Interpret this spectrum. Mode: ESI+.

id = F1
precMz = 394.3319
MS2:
88.0758; 2 = C4H10NO+
98.0965; 19 = C6H12N+
111.0441; 4 = C6H7O2+
112.0474; 2
114.0914; 2 = C6H12NO+
115.0755; 2 = C6H11O2+
116.1070; 9 = C6H14NO+
143.0704; 3 = C7H11O3+
144.0738; 2
156.1385; 13 = C9H18NO+
161.0813; 2
174.1490; 30 = C9H20NO2+
215.1274; 4
216.1314; 3
217.1338; 5
243.1379; 2
261.2216; 2 = C18H29O+
299.1640; 2
345.1699; 3
376.3212; 16 = C24H42NO2+ (loss of H2O)
377.2632; 23
394.3319; 100 = C24H44NO3+ precursor
Annotation: C24H44NO3+; most likely C24H43NO3 as [M+H]+. No structure assigned. Estimated probability 0.77. Retention time: 9.4 min.

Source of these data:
Source given for the study: Ocean Environmental Samples
Mass spectrometer: Q Exactive
Method: Q Exactive LC-MS
Data set: 220420 PlumesBlooms EnvMetabOrbi
Repository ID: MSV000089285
